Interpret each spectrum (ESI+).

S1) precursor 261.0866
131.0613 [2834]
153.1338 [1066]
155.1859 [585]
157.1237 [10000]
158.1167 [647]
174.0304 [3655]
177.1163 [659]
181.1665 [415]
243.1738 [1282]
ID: The ion is C8H18N2NaO4S+. A better scan would help confirm this. Much of the strong signal is not assigned to this ion. Elutes at 111 s.

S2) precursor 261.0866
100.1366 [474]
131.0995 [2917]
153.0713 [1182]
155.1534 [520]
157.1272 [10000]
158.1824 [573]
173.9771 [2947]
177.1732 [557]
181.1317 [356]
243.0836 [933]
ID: The ion is C8H18N2NaO4S+. A better scan would help confirm this. Much of the strong signal is not assigned to this ion. Elutes at 110 s.

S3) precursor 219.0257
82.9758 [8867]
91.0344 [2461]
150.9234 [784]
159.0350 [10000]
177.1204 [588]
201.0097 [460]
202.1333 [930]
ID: Reads as inorganic or metal-containing ion. A better scan would help confirm this. Elutes at 108 s.

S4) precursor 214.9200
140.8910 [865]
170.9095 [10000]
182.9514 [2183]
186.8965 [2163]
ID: Reads as inorganic or metal-containing ion. Elutes at 95 s.

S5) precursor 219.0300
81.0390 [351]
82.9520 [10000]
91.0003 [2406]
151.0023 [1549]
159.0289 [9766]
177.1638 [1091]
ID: Reads as inorganic or metal-containing ion. A better scan would help confirm this. Elutes at 107 s.

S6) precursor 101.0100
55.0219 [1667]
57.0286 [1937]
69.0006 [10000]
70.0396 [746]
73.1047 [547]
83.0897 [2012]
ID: Reads as inorganic or metal-containing ion. A better scan would help confirm this. Elutes at 98 s.

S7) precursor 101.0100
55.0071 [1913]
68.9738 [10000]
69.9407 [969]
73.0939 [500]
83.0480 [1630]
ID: Reads as inorganic or metal-containing ion. A better scan would help confirm this. Elutes at 99 s.

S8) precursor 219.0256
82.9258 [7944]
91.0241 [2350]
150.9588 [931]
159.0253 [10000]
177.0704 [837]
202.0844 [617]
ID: Reads as inorganic or metal-containing ion. A better scan would help confirm this. Elutes at 109 s.

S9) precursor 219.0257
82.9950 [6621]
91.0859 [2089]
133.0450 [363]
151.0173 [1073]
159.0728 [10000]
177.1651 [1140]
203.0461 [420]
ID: Reads as inorganic or metal-containing ion. A better scan would help confirm this. Elutes at 111 s.

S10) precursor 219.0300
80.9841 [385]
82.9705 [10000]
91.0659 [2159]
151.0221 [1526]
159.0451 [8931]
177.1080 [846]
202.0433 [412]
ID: Reads as inorganic or metal-containing ion. A better scan would help confirm this. Elutes at 107 s.

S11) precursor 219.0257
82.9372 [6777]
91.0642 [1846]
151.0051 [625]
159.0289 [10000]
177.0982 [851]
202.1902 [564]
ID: Reads as inorganic or metal-containing ion. A better scan would help confirm this. Elutes at 110 s.

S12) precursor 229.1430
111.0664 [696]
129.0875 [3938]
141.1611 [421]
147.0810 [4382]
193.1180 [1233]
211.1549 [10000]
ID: Tentative composition C12H21O4+. A better scan would help confirm this. Much of the strong signal is not assigned to this ion. Elutes at 85 s.

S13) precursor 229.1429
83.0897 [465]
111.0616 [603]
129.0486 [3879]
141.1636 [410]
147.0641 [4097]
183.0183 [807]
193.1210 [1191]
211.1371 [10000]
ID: Tentative composition C12H21O4+. A better scan would help confirm this. Much of the strong signal is not assigned to this ion. Elutes at 86 s.

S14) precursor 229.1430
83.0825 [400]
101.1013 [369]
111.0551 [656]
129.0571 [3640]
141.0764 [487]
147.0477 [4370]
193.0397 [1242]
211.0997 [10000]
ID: Tentative composition C12H21O4+. A better scan would help confirm this. Much of the strong signal is not assigned to this ion. Elutes at 84 s.

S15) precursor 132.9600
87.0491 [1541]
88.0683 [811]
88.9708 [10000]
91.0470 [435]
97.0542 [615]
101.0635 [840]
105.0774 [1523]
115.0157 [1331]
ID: Reads as inorganic or metal-containing ion. A better scan would help confirm this. Elutes at 84 s.

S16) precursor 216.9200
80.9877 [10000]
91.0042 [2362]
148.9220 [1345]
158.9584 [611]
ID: Reads as inorganic or metal-containing ion. A better scan would help confirm this. Elutes at 105 s.

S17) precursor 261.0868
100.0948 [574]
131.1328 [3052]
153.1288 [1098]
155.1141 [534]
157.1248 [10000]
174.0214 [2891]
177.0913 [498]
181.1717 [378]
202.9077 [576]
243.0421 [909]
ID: The ion is C8H18N2NaO4S+. A better scan would help confirm this. Much of the strong signal is not assigned to this ion. Elutes at 107 s.

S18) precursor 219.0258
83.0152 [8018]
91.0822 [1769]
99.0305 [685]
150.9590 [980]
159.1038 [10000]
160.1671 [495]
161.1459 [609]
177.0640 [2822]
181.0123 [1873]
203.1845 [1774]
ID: Reads as inorganic or metal-containing ion. A better scan would help confirm this. Elutes at 112 s.

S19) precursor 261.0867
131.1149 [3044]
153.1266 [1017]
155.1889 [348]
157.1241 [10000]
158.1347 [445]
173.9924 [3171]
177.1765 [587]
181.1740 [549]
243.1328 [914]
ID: The ion is C8H18N2NaO4S+. A better scan would help confirm this. Much of the strong signal is not assigned to this ion. Elutes at 108 s.

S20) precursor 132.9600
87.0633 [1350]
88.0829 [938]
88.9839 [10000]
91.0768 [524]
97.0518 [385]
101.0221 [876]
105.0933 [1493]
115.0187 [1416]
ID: Reads as inorganic or metal-containing ion. A better scan would help confirm this. Elutes at 83 s.

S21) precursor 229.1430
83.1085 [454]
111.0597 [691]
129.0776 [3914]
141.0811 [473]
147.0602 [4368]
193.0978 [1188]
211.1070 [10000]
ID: Tentative composition C12H21O4+. A better scan would help confirm this. Much of the strong signal is not assigned to this ion. Elutes at 83 s.

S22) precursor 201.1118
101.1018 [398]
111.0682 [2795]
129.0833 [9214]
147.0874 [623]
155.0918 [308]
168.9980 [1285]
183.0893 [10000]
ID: Tentative composition C10H17O4+. A better scan would help confirm this. Much of the strong signal is not assigned to this ion. Elutes at 82 s.

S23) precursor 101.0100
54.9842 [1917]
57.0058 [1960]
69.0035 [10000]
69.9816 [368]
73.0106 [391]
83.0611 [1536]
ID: Reads as inorganic or metal-containing ion. A better scan would help confirm this. Elutes at 93 s.

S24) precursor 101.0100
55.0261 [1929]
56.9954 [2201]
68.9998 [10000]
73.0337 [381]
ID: Reads as inorganic or metal-containing ion. A better scan would help confirm this. Elutes at 93 s.

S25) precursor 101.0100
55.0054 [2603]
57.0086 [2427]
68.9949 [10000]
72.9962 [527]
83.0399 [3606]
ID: Reads as inorganic or metal-containing ion. A better scan would help confirm this. Elutes at 89 s.

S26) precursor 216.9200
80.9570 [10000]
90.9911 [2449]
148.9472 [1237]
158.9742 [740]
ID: Reads as inorganic or metal-containing ion. A better scan would help confirm this. Elutes at 107 s.

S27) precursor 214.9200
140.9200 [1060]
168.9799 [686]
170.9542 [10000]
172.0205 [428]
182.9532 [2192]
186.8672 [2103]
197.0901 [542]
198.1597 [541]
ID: Reads as inorganic or metal-containing ion. A better scan would help confirm this. Elutes at 97 s.

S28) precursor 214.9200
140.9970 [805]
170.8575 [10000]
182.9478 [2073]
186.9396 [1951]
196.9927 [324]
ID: Reads as inorganic or metal-containing ion. Elutes at 96 s.

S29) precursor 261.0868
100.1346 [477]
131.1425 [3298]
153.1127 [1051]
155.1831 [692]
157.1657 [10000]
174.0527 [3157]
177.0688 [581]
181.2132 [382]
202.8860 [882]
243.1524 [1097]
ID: The ion is C8H18N2NaO4S+. A better scan would help confirm this. Much of the strong signal is not assigned to this ion. Elutes at 107 s.

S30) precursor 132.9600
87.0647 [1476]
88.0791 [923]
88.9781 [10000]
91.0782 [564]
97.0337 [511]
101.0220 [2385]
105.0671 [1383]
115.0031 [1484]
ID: Reads as inorganic or metal-containing ion. A better scan would help confirm this. Elutes at 85 s.

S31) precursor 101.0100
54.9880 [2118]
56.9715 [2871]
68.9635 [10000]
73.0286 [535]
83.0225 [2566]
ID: Reads as inorganic or metal-containing ion. A better scan would help confirm this. Elutes at 91 s.

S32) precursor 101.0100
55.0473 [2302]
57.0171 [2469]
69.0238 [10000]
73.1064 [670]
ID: Reads as inorganic or metal-containing ion. A better scan would help confirm this. Elutes at 90 s.

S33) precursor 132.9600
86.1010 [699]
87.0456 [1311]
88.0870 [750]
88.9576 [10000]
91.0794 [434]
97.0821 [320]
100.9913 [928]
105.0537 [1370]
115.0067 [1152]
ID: Reads as inorganic or metal-containing ion. A better scan would help confirm this. Elutes at 82 s.

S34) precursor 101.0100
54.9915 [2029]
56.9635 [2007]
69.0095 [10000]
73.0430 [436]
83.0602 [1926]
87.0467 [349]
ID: Reads as inorganic or metal-containing ion. A better scan would help confirm this. Elutes at 92 s.

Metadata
Organism or sample type: Homo sapiens
MS platform: LTQ Orbitrap Velos (Thermo Scientific)
Sample metadata: material: maternal plasma
Study: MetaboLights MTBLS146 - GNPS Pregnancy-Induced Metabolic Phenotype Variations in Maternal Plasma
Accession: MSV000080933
